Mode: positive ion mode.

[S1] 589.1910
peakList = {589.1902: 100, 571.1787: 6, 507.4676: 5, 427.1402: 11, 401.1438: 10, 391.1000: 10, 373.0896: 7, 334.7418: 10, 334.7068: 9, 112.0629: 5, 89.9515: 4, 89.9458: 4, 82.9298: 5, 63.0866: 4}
Tentative composition C29H33O13+. Eluted at 119 s.

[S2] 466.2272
peakList = {466.2263: (8, "C20H36NO11+ (precursor)"), 364.0563: 4, 322.0473: 5, 319.8438: 3, 304.0370: 6, 286.1644: (8, "C14H24NO5+"), 241.1065: (21, "C12H17O5+"), 223.0964: (67, "C12H15O4+"), 223.0760: (5, "C15H11O2+"), 205.0857: (100, "C12H13O3+"), 199.0959: (5, "C10H15O4+"), 181.0860: (38, "C10H13O3+"), 177.0907: (6, "C11H13O2+"), 163.0752: (77, "C10H11O2+"), 145.0651: (6, "C10H9O+"), 135.0804: (12, "C9H11O+"), 123.0441: (4, "C7H7O2+"), 121.0646: (9, "C8H9O+"), 100.1120: 3, 96.0529: 6, 95.0495: (36, "C6H7O+"), 81.0339: 3}
Tentative composition C20H36NO11+. (p = 0.54). Eluted at 186 s.

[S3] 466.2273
peakList = {466.2289: (10, "C20H36NO11+ (precursor)"), 334.7559: 9, 334.7178: 9, 286.1653: (12, "C14H24NO5+"), 281.7554: 4, 271.8091: 6, 241.1063: 25, 223.0963: (78, "C12H15O4+"), 205.0856: (100, "C12H13O3+"), 199.0959: (8, "C10H15O4+"), 187.0752: (5, "C12H11O2+"), 181.0859: (33, "C10H13O3+"), 179.0697: 6, 177.0910: (7, "C11H13O2+"), 163.0750: (98, "C10H11O2+"), 153.0912: (7, "C9H13O2+"), 145.0644: (5, "C10H9O+"), 135.0799: (8, "C9H11O+"), 129.0240: 4, 121.0648: (9, "C8H9O+"), 95.0496: (29, "C6H7O+"), 81.0339: (8, "C5H5O+")}
Tentative composition C20H36NO11+. (p = 0.54). Eluted at 125 s.

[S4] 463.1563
peakList = {463.1570: (100, "C21H28NaO10+ (precursor)"), 423.0294: 3, 418.1298: 2, 386.2269: 2, 357.0860: 2, 334.7154: 7, 267.0835: (3, "C11H16NaO6+"), 266.0760: (10, "C11H15NaO6+•"), 205.0474: (18, "C9H10NaO4+"), 196.2224: 2, 159.0677: 2, 151.9462: 2, 100.9138: 1, 100.1123: 2, 85.8749: 1, 82.9338: 2}
Tentatively COc1cc(C(O)C(CO)Oc2c(OC)cc(C(O)C(O)CO)cc2OC)ccc1O (C21H28O10, [M+Na]+). A better scan would help confirm this. (p = 0.55). Eluted at 154 s.
Ranked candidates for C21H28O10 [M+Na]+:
- 55% COc1cc(C(O)C(CO)Oc2c(OC)cc(C(O)C(O)CO)cc2OC)ccc1O
- 45% not listed

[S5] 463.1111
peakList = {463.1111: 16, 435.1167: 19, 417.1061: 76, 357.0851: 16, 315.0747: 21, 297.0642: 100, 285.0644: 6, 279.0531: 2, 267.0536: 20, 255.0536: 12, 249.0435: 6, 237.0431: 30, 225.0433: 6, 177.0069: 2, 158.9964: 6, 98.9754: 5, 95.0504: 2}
Reads as metal adduct ion. (p = 0.61). Eluted at 146 s.

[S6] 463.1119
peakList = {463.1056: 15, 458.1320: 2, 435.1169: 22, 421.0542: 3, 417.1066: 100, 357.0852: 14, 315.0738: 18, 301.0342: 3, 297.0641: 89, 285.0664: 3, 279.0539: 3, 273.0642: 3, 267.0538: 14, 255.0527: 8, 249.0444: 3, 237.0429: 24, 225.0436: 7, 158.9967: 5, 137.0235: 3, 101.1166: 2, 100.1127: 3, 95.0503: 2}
Reads as metal adduct ion. (p = 0.61). Eluted at 117 s.

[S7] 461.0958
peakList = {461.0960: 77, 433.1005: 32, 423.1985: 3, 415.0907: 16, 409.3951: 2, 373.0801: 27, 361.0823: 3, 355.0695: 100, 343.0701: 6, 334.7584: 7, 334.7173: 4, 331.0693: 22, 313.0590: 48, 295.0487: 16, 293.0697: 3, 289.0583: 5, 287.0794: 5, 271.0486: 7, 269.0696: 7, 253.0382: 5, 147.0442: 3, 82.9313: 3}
Reads as metal adduct ion. (p = 0.74). Eluted at 173 s.

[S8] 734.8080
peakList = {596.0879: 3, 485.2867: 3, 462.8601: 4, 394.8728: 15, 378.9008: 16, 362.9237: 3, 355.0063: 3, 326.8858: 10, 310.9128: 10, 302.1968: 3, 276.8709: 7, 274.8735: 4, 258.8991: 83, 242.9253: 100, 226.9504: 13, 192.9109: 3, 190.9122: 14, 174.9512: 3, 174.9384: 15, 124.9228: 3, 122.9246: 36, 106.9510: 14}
Likely salt cluster ion: C10O10F15Na4K2+. (p = 0.88). Eluted at 107 s.

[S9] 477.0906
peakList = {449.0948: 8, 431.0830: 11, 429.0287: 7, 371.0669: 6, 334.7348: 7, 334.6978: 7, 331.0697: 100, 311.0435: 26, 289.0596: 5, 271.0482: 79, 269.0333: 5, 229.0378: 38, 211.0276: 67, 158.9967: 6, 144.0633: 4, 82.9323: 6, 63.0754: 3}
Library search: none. Formula candidates: C22H18N2NaO9+ (74% of fragment height). Eluted at 153 s.

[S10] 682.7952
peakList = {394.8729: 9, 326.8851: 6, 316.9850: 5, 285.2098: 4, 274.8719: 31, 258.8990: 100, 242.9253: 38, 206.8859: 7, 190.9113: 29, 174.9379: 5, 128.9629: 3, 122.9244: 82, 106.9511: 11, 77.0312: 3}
Reads as inorganic or metal-containing ion. (p = 0.80). Eluted at 108 s.

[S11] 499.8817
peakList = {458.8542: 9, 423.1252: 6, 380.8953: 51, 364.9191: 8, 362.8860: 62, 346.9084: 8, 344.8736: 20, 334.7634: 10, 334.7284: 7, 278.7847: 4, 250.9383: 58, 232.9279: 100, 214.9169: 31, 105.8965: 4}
Reads as inorganic or metal-containing ion. (p = 0.80). Eluted at 104 s.

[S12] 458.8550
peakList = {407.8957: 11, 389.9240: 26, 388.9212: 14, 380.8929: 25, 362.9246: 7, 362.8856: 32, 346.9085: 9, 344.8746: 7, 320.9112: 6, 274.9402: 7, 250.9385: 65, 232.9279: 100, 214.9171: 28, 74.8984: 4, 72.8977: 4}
Reads as inorganic or metal-containing ion. (p = 0.80). Eluted at 103 s.

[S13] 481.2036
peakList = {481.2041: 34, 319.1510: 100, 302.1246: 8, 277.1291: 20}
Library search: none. No confident formula. Precursor loses C6H10O5 to 319.1510. Eluted at 116 s.

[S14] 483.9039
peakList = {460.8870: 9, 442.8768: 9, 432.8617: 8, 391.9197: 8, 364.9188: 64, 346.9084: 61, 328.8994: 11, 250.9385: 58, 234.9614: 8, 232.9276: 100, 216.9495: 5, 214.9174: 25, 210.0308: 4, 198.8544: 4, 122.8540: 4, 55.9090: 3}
Reads as inorganic or metal-containing ion. (p = 0.80). Eluted at 104 s.

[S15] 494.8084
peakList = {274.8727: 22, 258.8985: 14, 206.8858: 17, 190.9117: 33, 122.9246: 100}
Reads as inorganic or metal-containing ion. (p = 0.80). Eluted at 108 s.

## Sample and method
Source: Viburnum dentatum
Acquired on: Orbitrap Fusion
Material: leaf
Setting: botanical garden, adult live plants
Data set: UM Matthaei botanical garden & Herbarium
Keywords: Plant peptides
